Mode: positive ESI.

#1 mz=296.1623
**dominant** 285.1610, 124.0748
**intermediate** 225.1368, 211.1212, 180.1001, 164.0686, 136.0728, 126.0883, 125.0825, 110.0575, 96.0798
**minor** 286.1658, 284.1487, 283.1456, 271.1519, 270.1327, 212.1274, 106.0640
Fragments with one fitting formula: 106.0640 C7H8N+, 96.0798 C6H10N+. Retention time: 4.1 min.

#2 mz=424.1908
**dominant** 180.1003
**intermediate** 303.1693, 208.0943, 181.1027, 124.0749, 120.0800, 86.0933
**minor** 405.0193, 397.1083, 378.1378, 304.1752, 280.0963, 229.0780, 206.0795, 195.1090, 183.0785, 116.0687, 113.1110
Fragments with one fitting formula: 120.0800 C8H10N+, 116.0687 C5H10NO2+. Ranked ion formulas (unconfirmed): C20H30N3O5S+, score 0.12. Retention time: 3.6 min.

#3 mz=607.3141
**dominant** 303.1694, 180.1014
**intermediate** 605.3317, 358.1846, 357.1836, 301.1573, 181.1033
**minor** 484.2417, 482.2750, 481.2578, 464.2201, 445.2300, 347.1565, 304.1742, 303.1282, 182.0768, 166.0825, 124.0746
C33H43N4O7+; most likely C33H42N4O7 as [M+H]+. No structure assigned. Class: Tetrapyrroles and derivatives. A better scan would help confirm this. Retention time: 4.4 min.
Assigned peaks: m/z 482.2750 C31H36N3O2+; m/z 464.2201 C31H30NO3+; m/z 357.1836 C25H25O2+; m/z 347.1565 C18H23N2O5+; m/z 303.1282 C11H19N4O6+; m/z 301.1573 C22H21O+; m/z 180.1014 C10H14NO2+; m/z 124.0746 C7H10NO+

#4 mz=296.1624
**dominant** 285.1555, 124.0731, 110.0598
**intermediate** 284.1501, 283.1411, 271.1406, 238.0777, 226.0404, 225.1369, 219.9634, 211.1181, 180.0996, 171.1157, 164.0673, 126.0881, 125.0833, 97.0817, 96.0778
Fragments with one fitting formula: 171.1157 C13H15+, 110.0598 C6H8NO+. Retention time: 4.1 min.

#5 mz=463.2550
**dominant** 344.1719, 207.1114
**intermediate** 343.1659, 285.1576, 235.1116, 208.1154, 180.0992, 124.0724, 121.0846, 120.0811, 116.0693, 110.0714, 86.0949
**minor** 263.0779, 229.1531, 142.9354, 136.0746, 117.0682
C23H35N4O6+; most likely C23H34N4O6 as [M+H]+. No structure assigned. Retention time: 3.8 min.
Assigned peaks: m/z 344.1719 C22H22N3O+; m/z 343.1659 C22H21N3O+•; m/z 285.1576 C17H21N2O2+; m/z 229.1531 C11H21N2O3+; m/z 207.1114 C11H15N2O2+; m/z 180.0992 C10H14NO2+; m/z 136.0746 C8H10NO+; m/z 124.0724 C5H8N4+•; m/z 117.0682 C9H9+; m/z 116.0693 C5H10NO2+; m/z 86.0949 C5H12N+
Structure candidates for C23H34N4O6 [M+H]+, most likely first: CC(C)CC(NC(=O)C(Cc1ccccc1)NC(=O)C(N)CO)C(=O)N1CCCC1C(=O)O (in silico) (0.05); CCC(C)C(NC(=O)C(Cc1ccccc1)NC(=O)C(N)CO)C(=O)N1CCCC1C(=O)O (in silico) (0.05); none of these (0.90)

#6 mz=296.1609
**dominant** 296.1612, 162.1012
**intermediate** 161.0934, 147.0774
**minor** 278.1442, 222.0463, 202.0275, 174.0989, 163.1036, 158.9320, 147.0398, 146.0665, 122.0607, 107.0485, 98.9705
Ranked ion formulas (unconfirmed): C14H22N3O4+, score 0.46. Retention time: 2.6 min.

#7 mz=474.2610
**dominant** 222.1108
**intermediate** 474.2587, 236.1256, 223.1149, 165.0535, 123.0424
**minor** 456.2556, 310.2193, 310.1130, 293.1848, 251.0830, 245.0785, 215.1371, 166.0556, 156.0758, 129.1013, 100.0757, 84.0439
Likely Di-dihydrocaffeoyl spermidine, O=C(CCc1ccc(O)c(O)c1)NCCCCNCCCNC(=O)CCc1ccc(O)c(O)c1 (C25H35N3O6, [M+H]+). Class: Phenols. Retention time: 2.7 min.
Assigned peaks: m/z 474.2587 C25H36N3O6+ precursor; m/z 236.1256 C13H18NO3+ (piece *CCCCNC(=O)CCc1ccc(O)c(O)c1); m/z 222.1108 C12H16NO3+ (piece *CCCNC(=O)CCc1ccc(O)c(O)c1); m/z 165.0535 C9H9O3+ (piece *C(=O)CCc1ccc(O)c(O)c1); m/z 123.0424 C7H7O2+ (piece *Cc1ccc(O)c(O)c1)
Structure candidates for C25H35N3O6 [M+H]+, most likely first: Di-dihydrocaffeoyl spermidine, O=C(CCc1ccc(O)c(O)c1)NCCCCNCCCNC(=O)CCc1ccc(O)c(O)c1 (0.79); NCCCCN(CCCNC(=O)CCc1ccc(O)c(O)c1)C(=O)CCc1ccc(O)c(O)c1 (0.06); NCCCNCCCCN(C(=O)CCc1ccc(O)c(O)c1)C(=O)CCc1ccc(O)c(O)c1 (0.03); NCCCN(CCCCNC(=O)CCc1ccc(O)c(O)c1)C(=O)CCc1ccc(O)c(O)c1 (0.03); none of these (0.09)

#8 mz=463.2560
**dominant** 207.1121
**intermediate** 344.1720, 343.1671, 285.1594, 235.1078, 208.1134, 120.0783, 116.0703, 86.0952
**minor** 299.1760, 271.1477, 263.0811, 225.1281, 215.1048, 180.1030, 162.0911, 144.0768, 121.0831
C23H35N4O6+; most likely C23H34N4O6 as [M+H]+. No structure assigned. Retention time: 3.8 min.
Assigned peaks: m/z 344.1720 C22H22N3O+; m/z 343.1671 C22H21N3O+•; m/z 207.1121 C11H15N2O2+; m/z 162.0911 C10H12NO+; m/z 116.0703 C5H10NO2+; m/z 86.0952 C5H12N+
Structure candidates for C23H34N4O6 [M+H]+, most likely first: CC(C)CC(NC(=O)C(Cc1ccccc1)NC(=O)C(N)CO)C(=O)N1CCCC1C(=O)O (in silico) (0.05); CCC(C)C(NC(=O)C(Cc1ccccc1)NC(=O)C(N)CO)C(=O)N1CCCC1C(=O)O (in silico) (0.05); none of these (0.90)

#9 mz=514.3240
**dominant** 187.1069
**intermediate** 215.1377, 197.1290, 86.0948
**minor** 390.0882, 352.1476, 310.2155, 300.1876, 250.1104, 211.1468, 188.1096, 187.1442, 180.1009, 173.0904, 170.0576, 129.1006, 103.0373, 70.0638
Tentative composition C24H44N5O7+. Retention time: 3.3 min.
Assigned peaks: m/z 310.2155 C21H28NO+; m/z 300.1876 C14H26N3O4+; m/z 215.1377 C10H19N2O3+; m/z 211.1468 C16H19+; m/z 187.1069 C8H15N2O3+; m/z 129.1006 C6H13N2O+; m/z 86.0948 C5H12N+; m/z 70.0638 C4H8N+

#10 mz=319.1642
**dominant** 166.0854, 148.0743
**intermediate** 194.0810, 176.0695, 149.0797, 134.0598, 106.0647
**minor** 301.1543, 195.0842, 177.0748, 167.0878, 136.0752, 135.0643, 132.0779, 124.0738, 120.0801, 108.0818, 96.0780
C17H23N2O4+; most likely C17H22N2O4 as [M+H]+. No structure assigned. Retention time: 3.8 min.
Assigned peaks: m/z 176.0695 C10H10NO2+; m/z 166.0854 C9H12NO2+; m/z 148.0743 C9H10NO+; m/z 136.0752 C8H10NO+; m/z 134.0598 C8H8NO+; m/z 124.0738 C7H10NO+; m/z 120.0801 C8H10N+; m/z 106.0647 C7H8N+

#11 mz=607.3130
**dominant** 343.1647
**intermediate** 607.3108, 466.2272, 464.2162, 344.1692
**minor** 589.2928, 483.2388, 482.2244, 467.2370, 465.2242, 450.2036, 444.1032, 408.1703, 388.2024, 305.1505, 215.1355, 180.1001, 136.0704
C33H43N4O7+; most likely C33H42N4O7 as [M+H]+. No structure assigned. Class: Tetrapyrroles and derivatives. Retention time: 3.8 min.
Assigned peaks: m/z 607.3108 C33H43N4O7+ precursor; m/z 589.2928 C33H41N4O6+ loss of H2O; m/z 467.2370 C28H35O6+; m/z 466.2272 C26H32N3O5+; m/z 465.2242 C28H33O6+; m/z 408.1703 C19H26N3O7+; m/z 388.2024 C17H30N3O7+; m/z 305.1505 C21H21O2+; m/z 215.1355 C10H19N2O3+; m/z 180.1001 C10H14NO2+; m/z 136.0704 C3H10N3O3+

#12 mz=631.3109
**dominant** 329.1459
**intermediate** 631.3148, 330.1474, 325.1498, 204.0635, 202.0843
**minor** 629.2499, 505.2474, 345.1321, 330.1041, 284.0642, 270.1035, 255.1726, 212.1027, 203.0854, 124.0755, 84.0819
Tentative composition C33H44N4NaO7+. Retention time: 4.4 min.
Assigned peaks: m/z 505.2474 C29H38NaO6+; m/z 270.1035 C9H17N3NaO5+; m/z 255.1726 C18H23O+; m/z 204.0635 C11H10NO3+; m/z 202.0843 C12H12NO2+; m/z 124.0755 C7H10NO+
Structure candidates for C33H44N4O7 [M+Na]+, most likely first: CCC1=C(C)C(Cc2[nH]c(Cc3[nH]c(CC4NC(=O)C(C)=C4CCO)c(C)c3CCC(=O)O)c(CCC(=O)O)c2C)NC1=O (0.25); none of these (0.75)

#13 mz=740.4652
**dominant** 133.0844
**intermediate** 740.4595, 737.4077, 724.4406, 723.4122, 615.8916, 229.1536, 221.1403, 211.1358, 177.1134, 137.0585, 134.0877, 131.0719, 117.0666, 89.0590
Tentative composition C32H70NO17+. Retention time: 3.6 min.
Assigned peaks: m/z 740.4595 C32H70NO17+ precursor; m/z 221.1403 C13H19NO2+•; m/z 177.1134 C11H15NO+•; m/z 137.0585 C8H9O2+; m/z 133.0844 C6H13O3+; m/z 89.0590 C4H9O2+

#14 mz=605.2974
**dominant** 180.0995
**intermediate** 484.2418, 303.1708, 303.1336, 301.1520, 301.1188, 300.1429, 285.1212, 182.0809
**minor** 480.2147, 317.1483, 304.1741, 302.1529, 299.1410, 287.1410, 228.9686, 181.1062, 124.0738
Tentative composition C33H41N4O7+. Class: Tetrapyrroles and derivatives. Retention time: 4.6 min.
Assigned peaks: m/z 480.2147 C31H30NO4+; m/z 303.1708 C22H23O+; m/z 301.1520 C17H21N2O3+; m/z 301.1188 C21H17O2+; m/z 300.1429 C14H22NO6+; m/z 299.1410 C22H19O+; m/z 287.1410 C21H19O+; m/z 285.1212 C16H17N2O3+; m/z 182.0809 C9H12NO3+; m/z 180.0995 C10H14NO2+; m/z 124.0738 C7H10NO+

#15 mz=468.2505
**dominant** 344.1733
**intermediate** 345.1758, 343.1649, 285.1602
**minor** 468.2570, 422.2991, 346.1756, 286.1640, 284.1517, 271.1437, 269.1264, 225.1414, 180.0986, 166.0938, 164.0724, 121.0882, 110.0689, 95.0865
Tentative composition C26H34N3O5+. A better scan would help confirm this. Retention time: 3.8 min.
Assigned peaks: m/z 344.1733 C24H24O2+•; m/z 343.1649 C24H23O2+; m/z 285.1602 C22H21+

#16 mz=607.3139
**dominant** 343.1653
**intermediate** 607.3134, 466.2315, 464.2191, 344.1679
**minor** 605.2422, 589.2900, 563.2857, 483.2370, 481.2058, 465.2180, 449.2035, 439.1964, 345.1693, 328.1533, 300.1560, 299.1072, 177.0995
C33H43N4O7+; most likely C33H42N4O7 as [M+H]+. No structure assigned. Class: Tetrapyrroles and derivatives. Retention time: 3.7 min.
Assigned peaks: m/z 607.3134 C33H43N4O7+ precursor; m/z 563.2857 C31H39N4O6+ loss of C2H4O; m/z 464.2191 C31H30NO3+; m/z 439.1964 C23H27N4O5+; m/z 343.1653 C24H23O2+; m/z 300.1560 C18H22NO3+

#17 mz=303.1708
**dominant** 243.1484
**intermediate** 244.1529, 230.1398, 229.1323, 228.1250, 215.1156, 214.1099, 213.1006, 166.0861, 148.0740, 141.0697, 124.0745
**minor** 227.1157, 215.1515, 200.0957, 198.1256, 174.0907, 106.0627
Tentatively CCC1=C(C)C(=O)NC1=Cc1[nH]c(C)c(CCC(=O)O)c1C or a related isomer (C17H22N2O3, [M+H]+). Class: Tetrapyrroles and derivatives. Retention time: 4.8 min.
Assigned peaks: m/z 243.1484 C15H19N2O+ loss of C2H4O2; m/z 230.1398 C14H18N2O+•; m/z 229.1323 C14H17N2O+ loss of C3H6O2; m/z 228.1250 C14H16N2O+•; m/z 227.1157 C14H15N2O+ loss of C3H8O2; m/z 215.1515 C14H19N2+ loss of C3H4O3; m/z 215.1156 C13H15N2O+ loss of C4H8O2; m/z 213.1006 C13H13N2O+ loss of C4H10O2; m/z 198.1256 C14H16N+; m/z 174.0907 C11H12NO+; m/z 148.0740 C9H10NO+; m/z 141.0697 C11H9+; m/z 124.0745 C7H10NO+
Structure candidates for C17H22N2O3 [M+H]+, most likely first: CCC1=C(C)C(=O)NC1=Cc1[nH]c(C)c(CCC(=O)O)c1C (0.20); CCC1=C(CC)C(=Cc2[nH]cc(CCC(=O)O)c2C)NC1=O (0.04); CCC1=C(C)C(=O)NC1=Cc1cc(C)c(CCCC(=O)O)[nH]1 (0.03); none of these (0.73)

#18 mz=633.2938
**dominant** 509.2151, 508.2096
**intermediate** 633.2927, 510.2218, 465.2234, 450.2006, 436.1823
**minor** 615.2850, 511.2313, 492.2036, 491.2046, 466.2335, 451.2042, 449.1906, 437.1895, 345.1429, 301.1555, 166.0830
Tentative composition C34H41N4O8+. Retention time: 4.1 min.
Assigned peaks: m/z 633.2927 C34H41N4O8+ precursor; m/z 508.2096 C32H30NO5+; m/z 466.2335 C31H32NO3+; m/z 436.1823 C24H26N3O5+

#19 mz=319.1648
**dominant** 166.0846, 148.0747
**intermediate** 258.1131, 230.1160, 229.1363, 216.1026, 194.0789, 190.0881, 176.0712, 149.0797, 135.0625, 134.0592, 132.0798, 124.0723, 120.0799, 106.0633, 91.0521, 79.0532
C17H23N2O4+; most likely C17H22N2O4 as [M+H]+. No structure assigned. Retention time: 3.8 min.
Assigned peaks: m/z 230.1160 C14H16NO2+ loss of C3H7NO2; m/z 194.0789 C10H12NO3+; m/z 166.0846 C9H12NO2+; m/z 148.0747 C9H10NO+; m/z 134.0592 C8H8NO+; m/z 132.0798 C9H10N+; m/z 120.0799 C8H10N+; m/z 106.0633 C7H8N+; m/z 91.0521 C7H7+; m/z 79.0532 C6H7+

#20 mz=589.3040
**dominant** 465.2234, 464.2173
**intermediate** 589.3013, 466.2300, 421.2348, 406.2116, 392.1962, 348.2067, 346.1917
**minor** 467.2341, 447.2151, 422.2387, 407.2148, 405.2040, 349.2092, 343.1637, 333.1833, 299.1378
C33H41N4O6+; most likely C33H40N4O6 as [M+H]+. No structure assigned. Class: Tetrapyrroles and derivatives. Retention time: 4.6 min.
Assigned peaks: m/z 589.3013 C33H41N4O6+ precursor; m/z 465.2234 C28H33O6+; m/z 405.2040 C26H29O4+; m/z 348.2067 C24H28O2+•; m/z 346.1917 C15H28N3O6+; m/z 333.1833 C23H25O2+; m/z 299.1378 C17H19N2O3+
Structure candidates for C33H40N4O6 [M+H]+, most likely first: CC=C1C(=CC2=NC(=Cc3[nH]c(CC4NC(=O)C(CC)=C4C)c(C)c3CCC(=O)O)C(CCC(=O)O)=C2C)NC(=O)C1C (in silico) (0.13); none of these (0.87)

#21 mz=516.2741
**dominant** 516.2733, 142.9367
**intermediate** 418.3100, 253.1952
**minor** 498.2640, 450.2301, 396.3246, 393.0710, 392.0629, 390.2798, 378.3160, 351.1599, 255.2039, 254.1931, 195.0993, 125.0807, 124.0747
Tentative composition C27H43NNaO5S+. A better scan would help confirm this. Much of the strong signal is not assigned to this ion. Retention time: 4.7 min.

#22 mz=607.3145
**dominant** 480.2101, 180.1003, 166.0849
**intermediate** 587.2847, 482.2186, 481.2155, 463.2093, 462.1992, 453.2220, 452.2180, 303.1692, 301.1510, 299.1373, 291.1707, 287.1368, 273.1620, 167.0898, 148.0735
C33H43N4O7+; most likely C33H42N4O7 as [M+H]+. No structure assigned. Class: Tetrapyrroles and derivatives. A better scan would help confirm this. Retention time: 4.7 min.
Assigned peaks: m/z 482.2186 C30H30N2O4+•; m/z 463.2093 C28H31O6+; m/z 453.2220 C27H33O6+; m/z 452.2180 C30H30NO3+; m/z 301.1510 C17H21N2O3+; m/z 299.1373 C17H19N2O3+; m/z 291.1707 C21H23O+; m/z 287.1368 C16H19N2O3+; m/z 273.1620 C21H21+; m/z 180.1003 C10H14NO2+; m/z 166.0849 C9H12NO2+; m/z 148.0735 C9H10NO+

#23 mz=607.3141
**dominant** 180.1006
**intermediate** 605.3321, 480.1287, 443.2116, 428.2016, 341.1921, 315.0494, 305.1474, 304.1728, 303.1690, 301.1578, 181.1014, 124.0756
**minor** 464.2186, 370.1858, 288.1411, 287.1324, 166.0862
Tentative composition C33H43N4O7+. Class: Tetrapyrroles and derivatives. Retention time: 4.6 min.
Assigned peaks: m/z 464.2186 C31H30NO3+; m/z 443.2116 C24H31N2O6+; m/z 428.2016 C24H30NO6+; m/z 305.1474 C16H21N2O4+; m/z 303.1690 C17H23N2O3+; m/z 301.1578 C22H21O+; m/z 288.1411 C13H22NO6+; m/z 287.1324 C11H19N4O5+; m/z 180.1006 C10H14NO2+; m/z 124.0756 C7H10NO+

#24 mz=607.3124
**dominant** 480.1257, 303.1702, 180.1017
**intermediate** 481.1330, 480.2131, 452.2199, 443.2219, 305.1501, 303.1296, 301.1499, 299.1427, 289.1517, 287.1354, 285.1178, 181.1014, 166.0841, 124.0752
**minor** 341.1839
Tentative composition C33H43N4O7+. Class: Tetrapyrroles and derivatives. Retention time: 4.6 min.
Assigned peaks: m/z 480.2131 C31H30NO4+; m/z 452.2199 C30H30NO3+; m/z 341.1839 C20H25N2O3+; m/z 305.1501 C21H21O2+; m/z 303.1296 C16H19N2O4+; m/z 299.1427 C13H21N3O5+•; m/z 289.1517 C16H21N2O3+; m/z 287.1354 C16H19N2O3+; m/z 285.1178 C11H17N4O5+; m/z 180.1017 C10H14NO2+; m/z 166.0841 C9H12NO2+; m/z 124.0752 C7H10NO+
Structure candidates for C33H42N4O7 [M+H]+, most likely first: CCC1=C(C)C(Cc2[nH]c(CC34NC(C=C5NC(=O)C(C)C5CC)=C(C)C3(CCC(=O)O)O4)c(CCC(=O)O)c2C)=NC1=O (0.15); C=CC1=C(C)C(Cc2[nH]c(Cc3[nH]c(C=C4NC(=O)C(C)C4CC)c(C)c3CC(O)C(=O)O)c(CCC(=O)O)c2C)NC1=O (0.03); none of these (0.82)

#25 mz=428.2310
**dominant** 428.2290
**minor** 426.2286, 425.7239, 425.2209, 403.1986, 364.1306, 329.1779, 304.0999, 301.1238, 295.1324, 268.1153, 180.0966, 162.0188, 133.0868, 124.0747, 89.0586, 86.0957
Fragments with one fitting formula: 89.0586 C4H9O2+, 86.0957 C5H12N+. Possible markers: 89.0586 (polyethylene glycol unit), 86.0957 (leucine or isoleucine immonium). Retention time: 3.7 min.

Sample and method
Source: Homo sapiens
Mass spectrometer: maXis
Preparation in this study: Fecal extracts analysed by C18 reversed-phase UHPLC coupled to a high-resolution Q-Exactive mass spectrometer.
Material: feces
Clinical group: ulcerative colitis
Title: IBD Severity Part 2 Human Samples
Tags: Human, IBD, Fecal, Serum
MassIVE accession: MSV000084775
